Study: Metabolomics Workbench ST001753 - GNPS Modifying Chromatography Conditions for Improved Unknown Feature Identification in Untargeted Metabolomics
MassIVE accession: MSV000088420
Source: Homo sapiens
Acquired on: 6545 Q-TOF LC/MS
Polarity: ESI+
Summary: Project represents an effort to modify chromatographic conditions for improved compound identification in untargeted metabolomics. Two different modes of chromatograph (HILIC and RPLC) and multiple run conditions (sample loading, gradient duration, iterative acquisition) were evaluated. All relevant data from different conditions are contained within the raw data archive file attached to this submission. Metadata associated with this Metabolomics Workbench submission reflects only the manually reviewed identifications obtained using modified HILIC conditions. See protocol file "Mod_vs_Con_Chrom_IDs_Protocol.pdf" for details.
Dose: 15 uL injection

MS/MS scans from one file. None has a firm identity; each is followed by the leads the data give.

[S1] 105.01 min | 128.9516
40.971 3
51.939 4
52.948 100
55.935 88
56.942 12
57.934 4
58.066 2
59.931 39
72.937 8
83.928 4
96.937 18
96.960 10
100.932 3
Likely inorganic or metal-containing ion. (p = 0.80)

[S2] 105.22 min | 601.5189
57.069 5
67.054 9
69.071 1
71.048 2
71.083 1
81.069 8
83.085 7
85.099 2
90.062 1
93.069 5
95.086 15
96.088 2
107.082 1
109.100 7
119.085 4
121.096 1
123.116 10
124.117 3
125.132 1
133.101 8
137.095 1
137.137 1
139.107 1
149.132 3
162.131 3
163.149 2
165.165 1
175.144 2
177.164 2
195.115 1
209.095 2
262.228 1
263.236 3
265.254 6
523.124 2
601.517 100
Fragment formulas: 133.101 C10H13+, 123.116 C9H15+, 95.086 C7H11+, 83.085 C6H11+, 81.069 C6H9+, 67.054 C5H7+. C39H69O4+; most likely C39H70O5 as [M+H-H2O]+. No structure assigned. Class: Glycerolipids. (p = 0.84)

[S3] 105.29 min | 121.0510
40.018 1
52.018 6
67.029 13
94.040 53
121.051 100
Likely Purine, c1ncc2nc[nH]c2n1 (C5H4N4, [M+H]+). (p = 0.86).
Structure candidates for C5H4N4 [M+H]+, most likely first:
Purine, c1ncc2nc[nH]c2n1, p=86%
none of these, p=14%

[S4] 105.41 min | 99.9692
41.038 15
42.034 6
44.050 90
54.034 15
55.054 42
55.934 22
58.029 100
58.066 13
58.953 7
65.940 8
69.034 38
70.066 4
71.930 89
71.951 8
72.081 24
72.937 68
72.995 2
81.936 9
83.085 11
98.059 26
Unassigned.

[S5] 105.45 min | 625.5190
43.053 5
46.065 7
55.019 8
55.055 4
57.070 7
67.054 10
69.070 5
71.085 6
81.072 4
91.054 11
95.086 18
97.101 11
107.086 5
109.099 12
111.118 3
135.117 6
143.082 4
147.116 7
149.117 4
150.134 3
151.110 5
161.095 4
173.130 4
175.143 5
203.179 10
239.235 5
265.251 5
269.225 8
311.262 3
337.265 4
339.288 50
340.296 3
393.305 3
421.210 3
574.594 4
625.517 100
Ion formula probably C41H69O4+. A better scan would help confirm this. (p = 0.75)

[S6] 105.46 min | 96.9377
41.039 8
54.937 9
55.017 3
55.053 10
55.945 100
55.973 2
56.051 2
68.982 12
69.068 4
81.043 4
Likely inorganic or metal-containing ion. (p = 0.80)

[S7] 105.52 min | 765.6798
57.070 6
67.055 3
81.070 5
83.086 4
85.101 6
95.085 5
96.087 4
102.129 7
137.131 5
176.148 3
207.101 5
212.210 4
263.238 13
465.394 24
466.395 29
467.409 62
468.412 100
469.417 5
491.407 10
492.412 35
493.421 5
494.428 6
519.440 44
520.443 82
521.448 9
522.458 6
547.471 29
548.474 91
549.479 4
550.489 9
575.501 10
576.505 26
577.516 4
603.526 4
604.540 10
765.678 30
Low-mass fragments fit 95.085 C7H11+, 85.101 C6H13+, 57.070 C4H9+.

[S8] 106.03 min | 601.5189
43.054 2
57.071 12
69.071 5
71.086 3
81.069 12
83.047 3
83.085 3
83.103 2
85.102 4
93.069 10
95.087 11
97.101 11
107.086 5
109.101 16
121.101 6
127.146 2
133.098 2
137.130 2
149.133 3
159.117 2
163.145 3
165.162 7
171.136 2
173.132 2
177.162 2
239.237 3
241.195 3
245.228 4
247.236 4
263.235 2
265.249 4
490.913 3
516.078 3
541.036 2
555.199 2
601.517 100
Low-mass fragments fit 159.117 C12H15+, 149.133 C11H17+, 121.101 C9H13+, 109.101 C8H13+, 107.086 C8H11+, 97.101 C7H13+, 81.069 C6H9+, 71.086 C5H11+.

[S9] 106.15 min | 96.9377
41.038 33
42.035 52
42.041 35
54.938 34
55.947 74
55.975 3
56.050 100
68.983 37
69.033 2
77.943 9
Likely inorganic or metal-containing ion. A better scan would help confirm this. (p = 0.78)

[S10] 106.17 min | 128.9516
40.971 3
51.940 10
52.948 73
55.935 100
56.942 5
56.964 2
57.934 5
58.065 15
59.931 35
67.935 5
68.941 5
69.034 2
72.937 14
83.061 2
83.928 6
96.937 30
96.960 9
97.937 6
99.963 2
Likely inorganic or metal-containing ion. (p = 0.80)

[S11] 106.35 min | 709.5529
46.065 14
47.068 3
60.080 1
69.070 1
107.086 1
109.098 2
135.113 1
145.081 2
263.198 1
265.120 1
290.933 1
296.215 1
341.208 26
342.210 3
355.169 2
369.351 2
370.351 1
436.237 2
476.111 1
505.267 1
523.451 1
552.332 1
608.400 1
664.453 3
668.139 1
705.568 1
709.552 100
Low-mass fragments fit 69.070 C5H9+, 46.065 C2H8N+.

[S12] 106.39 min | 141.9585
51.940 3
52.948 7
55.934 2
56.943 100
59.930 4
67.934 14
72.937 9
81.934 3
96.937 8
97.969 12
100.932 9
Likely inorganic or metal-containing ion. (p = 0.80)

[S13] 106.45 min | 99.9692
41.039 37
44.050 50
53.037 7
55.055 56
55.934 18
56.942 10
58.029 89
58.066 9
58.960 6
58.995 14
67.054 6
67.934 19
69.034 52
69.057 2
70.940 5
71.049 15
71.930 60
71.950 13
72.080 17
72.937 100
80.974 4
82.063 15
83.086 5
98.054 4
Unknown.

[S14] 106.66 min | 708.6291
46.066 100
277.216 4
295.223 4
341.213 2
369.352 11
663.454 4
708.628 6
Candidate ion formulas, none certain: C47H82NO3+ (score 0.64, explains 65%). Assuming C47H82NO3+: peaks explained: 369.352 C27H45+, 277.216 C18H29O2+.

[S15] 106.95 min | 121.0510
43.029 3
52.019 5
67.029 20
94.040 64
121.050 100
Peaks explained: 94.040 C4H4N3+, 67.029 C3H3N2+. Likely Purine, c1ncc2nc[nH]c2n1 (C5H4N4, [M+H]+). (p = 0.86).
Structure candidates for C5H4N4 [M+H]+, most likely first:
Purine, c1ncc2nc[nH]c2n1, p=86%
none of these, p=14%
